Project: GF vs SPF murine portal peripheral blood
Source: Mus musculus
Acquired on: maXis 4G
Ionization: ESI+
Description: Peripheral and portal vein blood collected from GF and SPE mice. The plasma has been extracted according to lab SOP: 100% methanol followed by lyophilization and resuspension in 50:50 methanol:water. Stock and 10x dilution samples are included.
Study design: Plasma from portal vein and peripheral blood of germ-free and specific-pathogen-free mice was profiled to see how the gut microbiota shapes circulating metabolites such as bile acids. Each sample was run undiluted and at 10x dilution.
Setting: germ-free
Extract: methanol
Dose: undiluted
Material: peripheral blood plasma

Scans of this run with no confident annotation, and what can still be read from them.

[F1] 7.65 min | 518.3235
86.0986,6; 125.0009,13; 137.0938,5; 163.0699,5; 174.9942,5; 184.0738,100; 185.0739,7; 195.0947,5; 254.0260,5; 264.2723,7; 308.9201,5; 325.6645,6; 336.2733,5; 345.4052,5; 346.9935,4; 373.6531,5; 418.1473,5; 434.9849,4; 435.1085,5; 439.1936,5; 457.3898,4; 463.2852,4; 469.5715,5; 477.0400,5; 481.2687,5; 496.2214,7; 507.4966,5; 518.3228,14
Tentatively the lipid LPC 18:3 (C26H48NO7P, [M+H]+). Confidence 0.58.
Peak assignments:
125.0009: C2H6O4P+
184.0738: C5H15NO4P+
463.2852: C23H44O7P+ (loss of C3H5N)
518.3228: C26H49NO7P+ (precursor)

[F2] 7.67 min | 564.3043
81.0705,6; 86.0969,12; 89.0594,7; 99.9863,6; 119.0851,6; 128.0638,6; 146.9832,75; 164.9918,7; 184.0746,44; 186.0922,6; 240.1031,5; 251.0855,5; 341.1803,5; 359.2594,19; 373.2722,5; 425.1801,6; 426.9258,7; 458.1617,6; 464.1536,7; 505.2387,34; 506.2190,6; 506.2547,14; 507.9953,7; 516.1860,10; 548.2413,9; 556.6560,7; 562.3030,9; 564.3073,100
Tentatively the lipid LPC 20:5 (C28H48NO7P, [M+Na]+). This scan alone may not settle the call. Confidence 0.69.
Peak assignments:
81.0705: C6H9+
86.0969: C5H12N+
146.9832: C2H5NaO4P+
186.0922: C12H12NO+
240.1031: C15H14NO2+
373.2722: C22H38NaO3+

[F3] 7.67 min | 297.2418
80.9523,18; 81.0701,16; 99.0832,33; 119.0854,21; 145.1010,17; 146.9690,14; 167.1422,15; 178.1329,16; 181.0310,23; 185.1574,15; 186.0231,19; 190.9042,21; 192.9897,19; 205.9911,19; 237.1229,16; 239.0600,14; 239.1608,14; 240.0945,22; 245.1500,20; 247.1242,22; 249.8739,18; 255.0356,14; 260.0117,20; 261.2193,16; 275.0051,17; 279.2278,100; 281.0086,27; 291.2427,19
Ion formula probably C18H33O3+. Some main peaks are unassigned, so the spectrum may be mixed.

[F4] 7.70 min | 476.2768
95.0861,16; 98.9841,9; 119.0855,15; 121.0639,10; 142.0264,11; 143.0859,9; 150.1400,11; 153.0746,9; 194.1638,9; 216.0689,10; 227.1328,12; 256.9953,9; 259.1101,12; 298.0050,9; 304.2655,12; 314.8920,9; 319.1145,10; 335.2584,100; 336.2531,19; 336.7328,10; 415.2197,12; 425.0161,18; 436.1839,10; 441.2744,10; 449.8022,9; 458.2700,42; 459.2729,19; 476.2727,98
Mass differences fit H2O to 458.2700, C2H8NO4P to 335.2584. Fragments with one fitting formula: 143.0859 C11H11+, 119.0855 C9H11+, 95.0861 C7H11+.

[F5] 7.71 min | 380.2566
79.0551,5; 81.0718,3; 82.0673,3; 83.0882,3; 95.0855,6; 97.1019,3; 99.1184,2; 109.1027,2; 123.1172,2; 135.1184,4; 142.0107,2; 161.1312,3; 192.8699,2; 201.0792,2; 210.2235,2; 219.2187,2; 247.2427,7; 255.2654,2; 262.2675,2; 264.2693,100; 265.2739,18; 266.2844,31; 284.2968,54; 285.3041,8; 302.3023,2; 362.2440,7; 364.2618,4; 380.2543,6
Tentatively the lipid SPBP 18:1;O2 (C18H38NO5P, [M+H]+). Some main peaks are unassigned, so the spectrum may be mixed.

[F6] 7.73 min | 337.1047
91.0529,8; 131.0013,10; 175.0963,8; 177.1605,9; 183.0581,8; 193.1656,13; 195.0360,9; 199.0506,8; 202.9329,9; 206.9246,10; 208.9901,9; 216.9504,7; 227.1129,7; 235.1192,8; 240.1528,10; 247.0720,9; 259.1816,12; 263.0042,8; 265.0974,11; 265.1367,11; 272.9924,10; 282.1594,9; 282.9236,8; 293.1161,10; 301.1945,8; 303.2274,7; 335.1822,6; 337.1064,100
Ion formula probably C18H18NaO5+.

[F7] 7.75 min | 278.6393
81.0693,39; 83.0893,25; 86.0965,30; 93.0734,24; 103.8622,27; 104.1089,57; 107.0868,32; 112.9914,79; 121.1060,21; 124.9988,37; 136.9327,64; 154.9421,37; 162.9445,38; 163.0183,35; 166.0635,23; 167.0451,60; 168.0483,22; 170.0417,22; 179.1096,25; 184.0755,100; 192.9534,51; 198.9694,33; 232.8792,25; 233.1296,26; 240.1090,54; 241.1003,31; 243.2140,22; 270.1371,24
Unassigned.

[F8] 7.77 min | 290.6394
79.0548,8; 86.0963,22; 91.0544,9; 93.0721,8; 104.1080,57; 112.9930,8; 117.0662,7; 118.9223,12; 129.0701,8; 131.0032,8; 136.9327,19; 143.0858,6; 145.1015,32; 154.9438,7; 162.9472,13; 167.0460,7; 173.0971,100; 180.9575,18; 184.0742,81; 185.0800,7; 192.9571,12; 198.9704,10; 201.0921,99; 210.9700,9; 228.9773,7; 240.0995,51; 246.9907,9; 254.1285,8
Fragments with one fitting formula: 86.0963 C5H12N+, 79.0548 C6H7+.

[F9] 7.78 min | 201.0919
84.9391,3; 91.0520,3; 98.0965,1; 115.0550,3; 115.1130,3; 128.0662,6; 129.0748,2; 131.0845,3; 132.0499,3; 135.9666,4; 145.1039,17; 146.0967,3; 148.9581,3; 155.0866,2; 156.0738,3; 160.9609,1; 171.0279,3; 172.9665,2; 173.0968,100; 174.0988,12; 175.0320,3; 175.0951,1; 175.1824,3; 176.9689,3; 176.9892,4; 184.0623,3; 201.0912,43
Ion formula probably C13H13O2+. This scan alone may not settle the call. Confidence 0.85.
Peak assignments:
173.0968: C12H13O+ (loss of CO)
201.0912: C13H13O2+ (precursor)

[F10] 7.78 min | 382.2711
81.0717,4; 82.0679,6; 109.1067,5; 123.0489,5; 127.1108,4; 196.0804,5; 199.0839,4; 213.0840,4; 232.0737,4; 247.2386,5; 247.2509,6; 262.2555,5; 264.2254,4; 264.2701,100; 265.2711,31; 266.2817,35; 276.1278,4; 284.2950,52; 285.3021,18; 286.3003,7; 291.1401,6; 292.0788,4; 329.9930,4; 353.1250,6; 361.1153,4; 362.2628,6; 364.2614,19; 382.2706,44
Composition C18H41NO5P+; not identified further. This scan alone may not settle the call.

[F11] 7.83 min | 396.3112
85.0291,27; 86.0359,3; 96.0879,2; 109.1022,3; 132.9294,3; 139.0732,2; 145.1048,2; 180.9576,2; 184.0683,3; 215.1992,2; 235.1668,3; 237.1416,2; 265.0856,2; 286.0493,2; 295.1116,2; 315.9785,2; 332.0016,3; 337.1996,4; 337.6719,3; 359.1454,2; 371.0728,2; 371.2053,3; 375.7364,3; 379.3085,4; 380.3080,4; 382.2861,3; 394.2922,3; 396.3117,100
Ion formula probably C23H42NO4+. Class: Fatty Acyls. Confidence 0.90.
Peak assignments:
85.0291: C4H5O2+
109.1022: C8H13+
379.3085: C23H41NO3+•
396.3117: C23H42NO4+ (precursor)

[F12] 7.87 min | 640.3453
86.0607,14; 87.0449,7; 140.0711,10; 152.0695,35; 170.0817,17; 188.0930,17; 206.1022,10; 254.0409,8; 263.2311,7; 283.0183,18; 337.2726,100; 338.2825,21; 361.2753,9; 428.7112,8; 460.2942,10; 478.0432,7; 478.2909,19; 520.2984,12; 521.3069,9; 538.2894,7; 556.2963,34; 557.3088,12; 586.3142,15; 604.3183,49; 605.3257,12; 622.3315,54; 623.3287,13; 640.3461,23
Ion formula probably C29H55NO12P+.

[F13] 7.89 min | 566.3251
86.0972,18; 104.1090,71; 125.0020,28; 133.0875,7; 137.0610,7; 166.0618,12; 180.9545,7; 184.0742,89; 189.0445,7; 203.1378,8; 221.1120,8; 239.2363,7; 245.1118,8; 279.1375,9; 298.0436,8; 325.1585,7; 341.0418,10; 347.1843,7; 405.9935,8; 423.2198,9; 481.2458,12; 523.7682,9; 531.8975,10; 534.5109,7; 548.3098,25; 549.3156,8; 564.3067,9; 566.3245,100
Tentatively the lipid PC 22:5 (C30H50NO8P, [M+H-H2O]+).

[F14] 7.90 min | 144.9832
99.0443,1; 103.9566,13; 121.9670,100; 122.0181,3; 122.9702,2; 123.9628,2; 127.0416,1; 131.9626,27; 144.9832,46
Ion formula probably C5H2N2NaS+. The call may need more than this one scan. Some main peaks are unassigned, so the spectrum may be mixed.

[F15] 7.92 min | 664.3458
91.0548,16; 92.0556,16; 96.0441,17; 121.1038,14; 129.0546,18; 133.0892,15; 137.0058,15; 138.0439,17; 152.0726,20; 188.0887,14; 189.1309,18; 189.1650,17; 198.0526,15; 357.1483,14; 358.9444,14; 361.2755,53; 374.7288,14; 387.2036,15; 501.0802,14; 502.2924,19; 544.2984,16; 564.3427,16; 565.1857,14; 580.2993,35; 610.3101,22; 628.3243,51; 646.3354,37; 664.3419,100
Fragments with one fitting formula: 91.0548 C7H7+. Often a marker: 91.0548 (benzyl or tropylium); isomers are possible.

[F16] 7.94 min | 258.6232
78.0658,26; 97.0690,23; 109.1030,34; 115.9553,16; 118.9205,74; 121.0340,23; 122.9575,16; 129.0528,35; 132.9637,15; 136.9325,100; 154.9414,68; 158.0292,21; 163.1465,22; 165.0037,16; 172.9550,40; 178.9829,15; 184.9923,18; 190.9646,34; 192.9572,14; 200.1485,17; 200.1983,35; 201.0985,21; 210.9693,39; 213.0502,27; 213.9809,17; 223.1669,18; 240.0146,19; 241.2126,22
Likely inorganic or metal-containing ion. This scan alone may not settle the call. Confidence 0.78.

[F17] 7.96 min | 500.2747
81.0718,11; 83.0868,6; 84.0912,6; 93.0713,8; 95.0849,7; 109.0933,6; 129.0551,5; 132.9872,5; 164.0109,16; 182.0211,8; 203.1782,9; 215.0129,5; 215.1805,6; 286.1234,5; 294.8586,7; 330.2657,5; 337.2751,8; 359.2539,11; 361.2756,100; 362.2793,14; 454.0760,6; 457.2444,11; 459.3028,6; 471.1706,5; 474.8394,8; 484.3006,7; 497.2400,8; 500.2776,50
Tentatively the lipid LPE 18:2 (C23H44NO7P, [M+Na]+). Another ion of the same compound would help confirm this. Confidence 0.56.
Peak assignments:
83.0868: C6H11+
93.0713: C7H9+
129.0551: C6H9O3+
215.1805: C16H23+
330.2657: C18H36NO4+
337.2751: C21H37O3+
500.2776: C23H44NNaO7P+ (precursor)

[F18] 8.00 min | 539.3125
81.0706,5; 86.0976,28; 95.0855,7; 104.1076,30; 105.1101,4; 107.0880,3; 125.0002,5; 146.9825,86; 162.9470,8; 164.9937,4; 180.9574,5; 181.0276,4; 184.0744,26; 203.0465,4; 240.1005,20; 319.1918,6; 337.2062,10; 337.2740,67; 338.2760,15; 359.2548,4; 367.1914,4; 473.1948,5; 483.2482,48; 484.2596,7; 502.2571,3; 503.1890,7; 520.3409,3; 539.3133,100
Fragments with one fitting formula: 104.1076 C5H14NO+, 95.0855 C7H11+, 86.0976 C5H12N+, 81.0706 C6H9+. Often a marker: 104.1076 (choline); isomers are possible.

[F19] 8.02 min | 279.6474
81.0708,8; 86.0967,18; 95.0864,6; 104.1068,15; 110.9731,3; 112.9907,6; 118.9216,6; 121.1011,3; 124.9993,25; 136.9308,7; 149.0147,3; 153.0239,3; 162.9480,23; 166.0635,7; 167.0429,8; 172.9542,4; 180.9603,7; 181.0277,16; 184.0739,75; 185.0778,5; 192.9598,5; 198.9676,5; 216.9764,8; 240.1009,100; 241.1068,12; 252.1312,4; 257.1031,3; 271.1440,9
Unassigned.
